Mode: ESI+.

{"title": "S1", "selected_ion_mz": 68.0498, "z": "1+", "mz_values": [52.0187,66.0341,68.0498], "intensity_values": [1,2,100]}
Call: C4H6N+; most likely C4H5N as [M+H]+. No structure assigned. tR 5.8 min.

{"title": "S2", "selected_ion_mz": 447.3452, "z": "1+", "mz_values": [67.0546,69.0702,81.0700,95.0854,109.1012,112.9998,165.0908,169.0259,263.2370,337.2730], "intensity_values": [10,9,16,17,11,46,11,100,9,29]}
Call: Best ion formula, uncertain: C28H47O4+. This scan alone may not settle the call. Much of the strong signal is not assigned to this ion. tR 5.7 min.

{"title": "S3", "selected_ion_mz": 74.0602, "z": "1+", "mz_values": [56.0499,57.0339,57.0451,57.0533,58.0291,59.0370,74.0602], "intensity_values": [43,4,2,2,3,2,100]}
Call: C3H8NO+; most likely C3H7NO as [M+H]+. No structure assigned. (p = 0.96). tR 5.6 min.
Possible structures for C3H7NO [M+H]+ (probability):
  42% Aminoacetone, CC(=O)CN
  6% Acetone oxime, CC(C)=NO
  3% N-Methylacetamide, CNC(C)=O
  3% 3-Aminopropanal, NCCC=O
  46% something else
Fragment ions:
  74.0602 = C3H8NO+ precursor
  58.0291 = C2H4NO+
  57.0339 = C3H5O+
  56.0499 = C3H6N+

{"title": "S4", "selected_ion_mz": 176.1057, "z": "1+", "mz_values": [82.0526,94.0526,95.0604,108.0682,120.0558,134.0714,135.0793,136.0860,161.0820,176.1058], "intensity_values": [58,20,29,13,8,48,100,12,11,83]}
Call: Best ion formula, uncertain: C11H14NO+. This spectrum alone may not be enough to confirm it. tR 5.8 min.

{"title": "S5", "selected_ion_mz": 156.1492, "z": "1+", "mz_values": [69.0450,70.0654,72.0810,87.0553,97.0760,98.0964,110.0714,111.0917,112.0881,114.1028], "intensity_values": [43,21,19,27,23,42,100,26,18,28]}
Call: C8H18N3+; most likely C8H17N3 as [M+H]+. No structure assigned. (p = 0.85). tR 5.9 min.
Fragment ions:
  114.1028 = C5H12N3+
  111.0917 = C6H11N2+
  98.0964 = C6H12N+
  97.0760 = C5H9N2+
  72.0810 = C4H10N+
  70.0654 = C4H8N+
  69.0450 = C3H5N2+

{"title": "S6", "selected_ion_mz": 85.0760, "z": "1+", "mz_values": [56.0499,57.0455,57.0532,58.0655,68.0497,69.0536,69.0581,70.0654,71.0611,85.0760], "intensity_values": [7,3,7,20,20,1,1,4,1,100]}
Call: C4H9N2+; most likely C4H8N2 as [M+H]+. No structure assigned. (p = 0.86). tR 5.8 min.
Fragment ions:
  85.0760 = C4H9N2+ precursor
  71.0611 = C3H7N2+
  68.0497 = C4H6N+
  58.0655 = C3H8N+
  57.0455 = C2H5N2+
  56.0499 = C3H6N+

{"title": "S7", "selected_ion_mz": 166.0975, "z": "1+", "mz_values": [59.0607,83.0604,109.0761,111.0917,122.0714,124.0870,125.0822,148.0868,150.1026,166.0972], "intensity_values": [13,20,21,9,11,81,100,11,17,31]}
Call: C8H12N3O+; most likely C8H11N3O as [M+H]+. No structure assigned. This scan alone may not settle the call. (p = 0.84). tR 5.6 min.
Possible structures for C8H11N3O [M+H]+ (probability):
  8% N-(2,5-dimethylpyrimidin-4-yl)acetamide, CC(=O)Nc1nc(C)ncc1C (in silico)
  4% CC(=O)Nc1cnc(C)nc1C (in silico)
  3% CC(=O)Nc1nc(C)cnc1C (in silico)
  85% something else
Fragment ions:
  166.0972 = C8H12N3O+ precursor
  148.0868 = C8H10N3+
  124.0870 = C6H10N3+
  122.0714 = C6H8N3+
  111.0917 = C6H11N2+
  109.0761 = C6H9N2+
  83.0604 = C4H7N2+
  59.0607 = C2H7N2+

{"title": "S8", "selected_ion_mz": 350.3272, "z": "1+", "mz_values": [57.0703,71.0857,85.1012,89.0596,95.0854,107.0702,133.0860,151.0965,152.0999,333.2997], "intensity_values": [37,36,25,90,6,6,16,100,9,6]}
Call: Tentatively 2-[2-(2-tridecoxyethoxy)ethoxy]ethanol, CCCCCCCCCCCCCOCCOCCOCCO or a related isomer (C19H40O4, [M+NH4]+). Likely class: Organooxygen compounds. (p = 0.58). tR 5.6 min.
Possible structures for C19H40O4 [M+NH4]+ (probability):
  58% 2-[2-(2-tridecoxyethoxy)ethoxy]ethanol, CCCCCCCCCCCCCOCCOCCOCCO
  7% 2-[2-[2-(11-methyldodecoxy)ethoxy]ethoxy]ethanol, CC(C)CCCCCCCCCCOCCOCCOCCO
  35% something else
Fragment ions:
  333.2997 = C19H41O4+
  151.0965 = C6H15O4+
  107.0702 = C4H11O3+
  95.0854 = C7H11+
  85.1012 = C6H13+
  71.0857 = C5H11+
  57.0703 = C4H9+

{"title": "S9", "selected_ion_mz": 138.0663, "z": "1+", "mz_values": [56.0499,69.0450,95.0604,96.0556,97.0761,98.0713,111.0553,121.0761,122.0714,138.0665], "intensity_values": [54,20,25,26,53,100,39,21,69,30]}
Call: Best ion formula, uncertain: C6H8N3O+. (p = 0.74). tR 5.9 min.
Fragment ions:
  138.0665 = C6H8N3O+ precursor
  111.0553 = C5H7N2O+
  96.0556 = C4H6N3+
  95.0604 = C5H7N2+
  69.0450 = C3H5N2+
  56.0499 = C3H6N+

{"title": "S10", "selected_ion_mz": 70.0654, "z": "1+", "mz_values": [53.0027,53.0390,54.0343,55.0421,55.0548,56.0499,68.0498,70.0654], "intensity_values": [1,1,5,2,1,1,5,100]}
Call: C4H8N+; most likely C4H7N as [M+H]+. No structure assigned. (p = 0.98). tR 5.7 min.
Possible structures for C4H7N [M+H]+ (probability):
  15% 1-Pyrroline, C1=NCCC1
  4% 2-methylcyclopropan-1-imine, CC1CC1=N
  81% something else
Fragment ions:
  70.0654 = C4H8N+ precursor
  56.0499 = C3H6N+
  54.0343 = C3H4N+
  53.0390 = C4H5+

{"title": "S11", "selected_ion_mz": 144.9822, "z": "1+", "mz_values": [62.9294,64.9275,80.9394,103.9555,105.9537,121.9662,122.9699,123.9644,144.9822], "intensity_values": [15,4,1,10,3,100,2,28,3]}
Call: Reads as inorganic or metal-containing ion. (p = 0.80). tR 5.6 min.

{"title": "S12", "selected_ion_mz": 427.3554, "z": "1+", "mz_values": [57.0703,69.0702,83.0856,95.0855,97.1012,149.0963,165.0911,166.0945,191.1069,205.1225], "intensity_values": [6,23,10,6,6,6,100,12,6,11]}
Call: C29H47O2+; most likely C29H46O2 as [M+H]+. No structure assigned. (p = 0.84). tR 5.8 min.
Possible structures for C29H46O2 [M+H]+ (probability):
  49% CC(C)=CCCC(C)=CCCC(C)CCCC1(C)CCc2c(C)c(O)c(C)c(C)c2O1
  51% something else
Fragment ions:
  205.1225 = C13H17O2+
  191.1069 = C12H15O2+
  165.0911 = C10H13O2+
  149.0963 = C10H13O+
  97.1012 = C7H13+
  95.0855 = C7H11+
  83.0856 = C6H11+
  69.0702 = C5H9+
  57.0703 = C4H9+

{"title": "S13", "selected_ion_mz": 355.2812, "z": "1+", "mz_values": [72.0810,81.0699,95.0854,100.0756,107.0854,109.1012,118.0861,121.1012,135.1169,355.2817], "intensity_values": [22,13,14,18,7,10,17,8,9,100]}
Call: Best ion formula, uncertain: C21H39O4+. This scan alone may not settle the call. (p = 0.87). tR 5.6 min.
Fragment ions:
  355.2817 = C21H39O4+ precursor
  135.1169 = C10H15+
  121.1012 = C9H13+
  109.1012 = C8H13+
  107.0854 = C8H11+
  95.0854 = C7H11+
  81.0699 = C6H9+

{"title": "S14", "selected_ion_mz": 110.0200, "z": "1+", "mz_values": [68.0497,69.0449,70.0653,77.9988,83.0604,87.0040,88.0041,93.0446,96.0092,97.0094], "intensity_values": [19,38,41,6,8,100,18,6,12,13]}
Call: Reads as magnesium adduct ion (MgC2H4N3O+). This scan alone may not settle the call. (p = 0.89). tR 5.6 min.

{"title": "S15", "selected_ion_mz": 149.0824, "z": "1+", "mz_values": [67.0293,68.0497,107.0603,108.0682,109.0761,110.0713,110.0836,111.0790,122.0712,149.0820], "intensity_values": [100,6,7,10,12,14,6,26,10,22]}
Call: C7H9N4+; most likely C7H8N4 as [M+H]+. No structure assigned. (p = 0.79). tR 5.7 min.
Possible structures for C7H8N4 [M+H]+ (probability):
  40% (2,6-dimethylpyrimidin-4-yl)cyanamide, Cc1cc(NC#N)nc(C)n1
  14% (4,6-Dimethylpyrimidin-2-yl)cyanamide, Cc1cc(C)nc(NC#N)n1
  10% 5,7-dimethyl-[1,2,4]triazolo[1,5-a]pyrimidine, Cc1cc(C)n2ncnc2n1
  36% something else
Fragment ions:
  149.0820 = C7H9N4+ precursor
  122.0712 = C6H8N3+
  110.0713 = C5H8N3+
  109.0761 = C6H9N2+
  107.0603 = C6H7N2+
  68.0497 = C4H6N+
  67.0293 = C3H3N2+

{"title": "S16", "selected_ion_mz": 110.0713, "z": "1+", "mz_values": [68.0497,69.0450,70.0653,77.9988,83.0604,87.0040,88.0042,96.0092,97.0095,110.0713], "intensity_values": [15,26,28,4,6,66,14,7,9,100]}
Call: Composition C5H8N3+; not identified further. tR 5.6 min.

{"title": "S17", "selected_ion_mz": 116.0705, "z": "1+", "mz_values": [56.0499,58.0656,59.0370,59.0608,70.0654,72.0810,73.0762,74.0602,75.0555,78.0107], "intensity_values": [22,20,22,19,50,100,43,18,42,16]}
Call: Tentatively Proline, O=C(O)C1CCCN1 (C5H9NO2, [M+H]+). (p = 0.70). tR 5.8 min.
Possible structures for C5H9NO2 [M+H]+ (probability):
  70% Proline, O=C(O)C1CCCN1
  5% 2-(prop-1-enylamino)acetic acid, CC=CNCC(=O)O
  25% something else
Fragment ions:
  74.0602 = C3H8NO+
  72.0810 = C4H10N+
  70.0654 = C4H8N+
  58.0656 = C3H8N+
  56.0499 = C3H6N+

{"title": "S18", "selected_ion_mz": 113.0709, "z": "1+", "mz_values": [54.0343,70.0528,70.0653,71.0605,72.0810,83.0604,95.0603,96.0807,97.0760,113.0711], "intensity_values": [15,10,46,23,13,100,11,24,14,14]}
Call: C5H9N2O+; most likely C5H8N2O as [M+H]+. No structure assigned. (p = 0.78). tR 5.7 min.
Fragment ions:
  113.0711 = C5H9N2O+ precursor
  95.0603 = C5H7N2+
  83.0604 = C4H7N2+
  71.0605 = C3H7N2+
  70.0653 = C4H8N+
  54.0343 = C3H4N+

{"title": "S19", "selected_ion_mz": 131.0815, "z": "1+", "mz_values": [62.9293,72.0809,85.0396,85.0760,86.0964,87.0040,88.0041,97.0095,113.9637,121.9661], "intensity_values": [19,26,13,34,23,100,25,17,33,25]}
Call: Best ion formula, uncertain: C5H11N2O2+. Much of the strong signal is not assigned to this ion. tR 5.7 min.

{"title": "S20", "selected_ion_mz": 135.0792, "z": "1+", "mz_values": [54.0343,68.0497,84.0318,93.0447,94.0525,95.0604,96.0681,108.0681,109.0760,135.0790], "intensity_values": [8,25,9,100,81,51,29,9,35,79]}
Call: By mass alone: 95.0604 C5H7N2+, 93.0447 C5H5N2+, 68.0497 C4H6N+. tR 5.7 min.

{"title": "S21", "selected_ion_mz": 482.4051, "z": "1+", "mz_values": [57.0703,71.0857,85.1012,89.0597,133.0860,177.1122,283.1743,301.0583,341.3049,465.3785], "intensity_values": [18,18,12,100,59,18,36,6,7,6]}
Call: C25H56NO7+; most likely C25H52O7 as [M+NH4]+. No structure assigned. Likely class: Organooxygen compounds. (p = 0.87). tR 5.6 min.
Possible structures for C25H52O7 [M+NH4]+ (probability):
  28% CCCCCCCCCCCCCOCCOCCOCCOCCOCCOCCO
  6% CCCCCCCCCCCC(C)OCCOCCOCCOCCOCCOCCO (in silico)
  66% something else
Fragment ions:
  465.3785 = C25H53O7+
  283.1743 = C12H27O7+
  85.1012 = C6H13+
  71.0857 = C5H11+
  57.0703 = C4H9+

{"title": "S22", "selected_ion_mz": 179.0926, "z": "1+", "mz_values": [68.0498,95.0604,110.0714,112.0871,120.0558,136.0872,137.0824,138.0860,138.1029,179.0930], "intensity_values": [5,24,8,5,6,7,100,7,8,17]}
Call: C8H11N4O+; most likely C8H10N4O as [M+H]+. No structure assigned. (p = 0.85). tR 5.9 min.
Fragment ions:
  179.0930 = C8H11N4O+ precursor
  137.0824 = C6H9N4+
  136.0872 = C7H10N3+
  120.0558 = C6H6N3+
  112.0871 = C5H10N3+
  110.0714 = C5H8N3+
  95.0604 = C5H7N2+
  68.0498 = C4H6N+

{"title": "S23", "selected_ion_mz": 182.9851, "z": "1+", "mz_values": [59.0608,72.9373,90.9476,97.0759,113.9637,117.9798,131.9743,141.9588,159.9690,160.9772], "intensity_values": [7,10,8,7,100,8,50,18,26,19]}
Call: Reads as inorganic or metal-containing ion. (p = 0.80). tR 5.6 min.

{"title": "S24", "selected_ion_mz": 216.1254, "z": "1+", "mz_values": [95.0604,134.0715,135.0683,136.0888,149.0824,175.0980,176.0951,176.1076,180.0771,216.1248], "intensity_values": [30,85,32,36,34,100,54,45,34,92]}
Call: Best ion formula, uncertain: C11H14N5+. This scan alone may not settle the call. (p = 0.86). tR 5.9 min.
Fragment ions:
  216.1248 = C11H14N5+ precursor
  175.0980 = C9H11N4+
  149.0824 = C7H9N4+
  134.0715 = C7H8N3+
  95.0604 = C5H7N2+

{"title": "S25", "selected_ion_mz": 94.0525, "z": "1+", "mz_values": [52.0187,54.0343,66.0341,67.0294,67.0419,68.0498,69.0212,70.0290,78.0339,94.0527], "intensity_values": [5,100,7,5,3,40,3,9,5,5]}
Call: By mass alone: 78.0339 C5H4N+, 67.0294 C3H3N2+, 66.0341 C4H4N+, 54.0343 C3H4N+. tR 5.8 min.

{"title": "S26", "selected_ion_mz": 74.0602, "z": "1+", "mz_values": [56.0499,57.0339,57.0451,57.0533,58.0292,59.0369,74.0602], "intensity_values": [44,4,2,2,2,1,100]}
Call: C3H8NO+; most likely C3H7NO as [M+H]+. No structure assigned. (p = 0.96). tR 5.8 min.
Possible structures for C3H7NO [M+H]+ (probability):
  42% Aminoacetone, CC(=O)CN
  6% Acetone oxime, CC(C)=NO
  3% N-Methylacetamide, CNC(C)=O
  3% 3-Aminopropanal, NCCC=O
  46% something else
Fragment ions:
  74.0602 = C3H8NO+ precursor
  58.0292 = C2H4NO+
  57.0339 = C3H5O+
  56.0499 = C3H6N+

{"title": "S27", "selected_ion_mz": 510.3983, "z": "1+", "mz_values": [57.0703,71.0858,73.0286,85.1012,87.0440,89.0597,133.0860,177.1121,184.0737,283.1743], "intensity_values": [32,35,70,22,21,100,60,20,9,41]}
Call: C26H56NO8+; most likely C26H52O8 as [M+NH4]+. No structure assigned. (p = 0.88). tR 5.7 min.
Possible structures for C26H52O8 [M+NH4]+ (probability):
  30% CCCCCCCCCCCCCC(=O)OCCOCCOCCOCCOCCOCCO
  70% something else
Fragment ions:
  283.1743 = C12H27O7+
  177.1121 = C8H17O4+
  133.0860 = C6H13O3+
  89.0597 = C4H9O2+
  87.0440 = C4H7O2+
  85.1012 = C6H13+
  73.0286 = C3H5O2+
  71.0858 = C5H11+
  57.0703 = C4H9+

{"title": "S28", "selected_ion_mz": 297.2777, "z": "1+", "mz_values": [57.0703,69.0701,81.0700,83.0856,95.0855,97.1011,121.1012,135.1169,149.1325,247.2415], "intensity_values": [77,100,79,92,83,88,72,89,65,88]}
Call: Tentatively the lipid FA 18:1 methyl ester (C19H36O2, [M+H]+). (p = 0.65). tR 5.7 min.
Fragment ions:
  247.2415 = C18H31+
  149.1325 = C11H17+
  135.1169 = C10H15+
  121.1012 = C9H13+
  97.1011 = C7H13+
  95.0855 = C7H11+
  83.0856 = C6H11+
  81.0700 = C6H9+
  69.0701 = C5H9+
  57.0703 = C4H9+

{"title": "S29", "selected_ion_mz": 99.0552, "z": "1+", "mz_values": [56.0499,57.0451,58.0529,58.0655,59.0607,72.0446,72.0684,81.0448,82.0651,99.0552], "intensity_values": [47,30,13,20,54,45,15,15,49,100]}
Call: C4H7N2O+; most likely C4H6N2O as [M+H]+. No structure assigned. (p = 0.90). tR 5.7 min.
Fragment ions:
  99.0552 = C4H7N2O+ precursor
  81.0448 = C4H5N2+
  72.0446 = C3H6NO+
  57.0451 = C2H5N2+
  56.0499 = C3H6N+

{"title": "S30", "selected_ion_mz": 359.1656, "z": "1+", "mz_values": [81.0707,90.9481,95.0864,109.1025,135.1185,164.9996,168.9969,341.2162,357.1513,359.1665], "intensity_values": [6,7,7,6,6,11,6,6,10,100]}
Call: Reads as metal adduct ion. (p = 0.55). tR 5.7 min.

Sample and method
Species: Mus musculus
Acquired on: Q-Exactive
Study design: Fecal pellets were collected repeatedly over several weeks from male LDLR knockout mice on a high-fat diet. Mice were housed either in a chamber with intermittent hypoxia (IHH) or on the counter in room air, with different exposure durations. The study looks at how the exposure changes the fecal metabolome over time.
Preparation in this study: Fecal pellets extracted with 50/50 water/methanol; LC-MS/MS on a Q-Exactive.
Run details: latitude and longitude as deposited: 32.84 N, 117.26 W; medium: high-fat diet; treatment: intermittent hypoxia (IHH); time: collection 9; extract: 50/50 water/methanol; dose: 8 weeks; setting: In chamber; material: feces; genotype: LDLR knockout; cage: 2
Dataset: Mouse Fecal Metabolites
Tags: Mouse, Fecal, Feces
MassIVE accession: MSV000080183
